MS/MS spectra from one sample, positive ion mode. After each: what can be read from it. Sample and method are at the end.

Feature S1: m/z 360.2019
88.112;100 (C5H14N+) | 99.044;39 (C5H7O2+) | 198.088;26 (C10H14O4+•) | 246.181;32
-> Best ion formula, uncertain: C17H30NO7+. This scan alone may not settle the call. The spectrum may be mixed. Elutes at 27.6 min. CE 30.

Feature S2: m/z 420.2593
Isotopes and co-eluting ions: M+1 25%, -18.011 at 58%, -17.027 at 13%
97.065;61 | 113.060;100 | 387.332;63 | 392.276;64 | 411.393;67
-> Best ion formula, uncertain: C20H38NO8+. This scan alone may not settle the call. Much of the strong signal is not assigned to this ion. Elutes at 27.6 min. CE 30.

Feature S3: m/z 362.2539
74.096;34 (C4H12N+) | 88.113;31 (C5H14N+) | 97.065;100 (C6H9O+) | 99.044;59 (C5H7O2+) | 101.059;39 (C5H9O2+) | 104.992;36 | 111.080;33 (C7H11O+) | 113.059;31 (C6H9O2+) | 182.200;31 | 228.235;28 | 238.085;29 | 293.961;29
-> Best ion formula, uncertain: C18H36NO6+. This scan alone may not settle the call. The spectrum may be mixed. Elutes at 27.6 min. CE 30.

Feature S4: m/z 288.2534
88.076;41 (C4H10NO+) | 106.086;100 (C4H12NO2+ (C12H22O lost)) | 189.860;27 | 206.167;26 (C14H22O+•)
-> Tentatively Lauryl diethanolamide, CCCCCCCCCCCC(=O)N(CCO)CCO or a related isomer (C16H33NO3, [M+H]+). The spectrum may be mixed. Elutes at 27.6 min. CE 30.
Possible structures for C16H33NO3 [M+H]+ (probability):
32% Lauryl diethanolamide, CCCCCCCCCCCC(=O)N(CCO)CCO
68% something else

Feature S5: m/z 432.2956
59.060;19 | 88.112;100 (C5H14N+) | 99.045;26 (C5H7O2+) | 207.958;20 | 356.863;19
-> Best ion formula, uncertain: C22H42NO7+. This scan alone may not settle the call. The spectrum may be mixed. Elutes at 27.6 min. CE 30.

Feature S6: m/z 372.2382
88.112;100 (C5H14N+) | 99.993;21 | 358.758;21 | 361.868;22
-> Best ion formula, uncertain: C19H34NO6+. Another ion of the same compound would help confirm this. The spectrum may be mixed. Elutes at 27.6 min. CE 30.

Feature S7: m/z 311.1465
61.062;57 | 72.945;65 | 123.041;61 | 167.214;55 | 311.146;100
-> Best ion formula, uncertain: C14H24NaO6+. Another ion of the same compound would help confirm this. Much of the strong signal is not assigned to this ion. The spectrum may be mixed. Elutes at 27.6 min. CE 30.

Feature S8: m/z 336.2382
86.084;43 | 97.065;78 (C6H9O+) | 101.060;99 (C5H9O2+) | 115.075;100 (C6H11O2+) | 123.080;94 (C8H11O+) | 256.957;47
-> Best ion formula, uncertain: C16H34NO6+. The spectrum may be mixed. Elutes at 27.6 min. CE 30.

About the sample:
Sample origin: Caenorhabditis elegans
MS platform: Thermo Orbitrap ID-X Tribrid
Medium: NGM plates with OP50, 51 mM NaCl
Genotype: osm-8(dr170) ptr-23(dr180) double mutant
Material: whole worms (day 1 adults)
Time: day 1 adult
Method: positive mode lipidomics, C18
Sample: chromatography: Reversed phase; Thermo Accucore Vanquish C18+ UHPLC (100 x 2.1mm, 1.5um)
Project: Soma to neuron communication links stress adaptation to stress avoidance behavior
